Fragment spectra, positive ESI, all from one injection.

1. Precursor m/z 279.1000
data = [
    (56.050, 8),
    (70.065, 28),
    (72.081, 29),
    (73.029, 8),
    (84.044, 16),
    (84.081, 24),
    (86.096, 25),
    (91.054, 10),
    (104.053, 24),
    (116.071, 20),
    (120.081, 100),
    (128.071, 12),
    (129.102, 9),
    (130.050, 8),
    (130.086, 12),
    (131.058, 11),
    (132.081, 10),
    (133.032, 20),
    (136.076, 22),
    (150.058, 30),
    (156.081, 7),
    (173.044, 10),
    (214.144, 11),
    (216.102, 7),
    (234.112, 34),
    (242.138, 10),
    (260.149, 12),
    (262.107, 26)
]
Neutral losses: C5H7NO3 to 150.058. By mass alone: 156.081 C11H10N+, 132.081 C9H10N+, 130.050 C5H8NO3+, 120.081 C8H10N+, 116.071 C5H10NO2+, 91.054 C7H7+, 86.096 C5H12N+, 84.081 C5H10N+, 84.044 C4H6NO+, 73.029 C3H5O2+, 72.081 C4H10N+, 70.065 C4H8N+, 56.050 C3H6N+. Possible markers: 120.081 (phenylalanine immonium), 86.096 (leucine or isoleucine immonium), 84.081 (lysine or pipecolate immonium). Formula: undetermined. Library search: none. tR 0.6 min.

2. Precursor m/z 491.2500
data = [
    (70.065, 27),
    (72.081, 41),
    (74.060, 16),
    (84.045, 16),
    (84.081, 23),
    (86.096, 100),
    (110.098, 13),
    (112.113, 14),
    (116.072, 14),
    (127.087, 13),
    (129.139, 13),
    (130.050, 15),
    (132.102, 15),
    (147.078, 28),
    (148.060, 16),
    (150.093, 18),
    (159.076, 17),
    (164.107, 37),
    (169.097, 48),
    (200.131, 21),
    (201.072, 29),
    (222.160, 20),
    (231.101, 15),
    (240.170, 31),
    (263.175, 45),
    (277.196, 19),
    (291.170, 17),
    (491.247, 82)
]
By mass alone: 159.076 C6H11N2O3+, 130.050 C5H8NO3+, 129.139 C7H17N2+, 112.113 C7H14N+, 86.096 C5H12N+, 84.081 C5H10N+, 84.045 C4H6NO+, 74.060 C3H8NO+, 72.081 C4H10N+, 70.065 C4H8N+. Possible markers: 86.096 (leucine or isoleucine immonium), 84.081 (lysine or pipecolate immonium), 84.045 (glutamate or glutamine fragment). Formula: undetermined. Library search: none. tR 0.7 min.

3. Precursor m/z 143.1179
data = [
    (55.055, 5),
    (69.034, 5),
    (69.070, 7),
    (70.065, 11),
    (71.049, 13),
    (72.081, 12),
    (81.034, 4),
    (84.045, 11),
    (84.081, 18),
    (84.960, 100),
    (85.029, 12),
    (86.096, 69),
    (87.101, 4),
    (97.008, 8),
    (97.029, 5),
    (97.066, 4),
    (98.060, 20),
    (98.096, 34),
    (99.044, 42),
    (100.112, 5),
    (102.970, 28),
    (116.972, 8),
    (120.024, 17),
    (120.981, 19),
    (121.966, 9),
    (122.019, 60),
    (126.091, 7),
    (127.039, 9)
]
Best ion formula, uncertain: C7H15N2O+. Some main peaks are unassigned, so the spectrum may be mixed. tR 0.8 min.

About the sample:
Species: Mus musculus
Mass spectrometer: Q Exactive
Medium: high-fat diet
Genotype: Ldlr knockout
Time: age 12 weeks
Treatment: air (control)
Method: RPLC positive mode Q Exactive
Health: healthy
Material: feces
Data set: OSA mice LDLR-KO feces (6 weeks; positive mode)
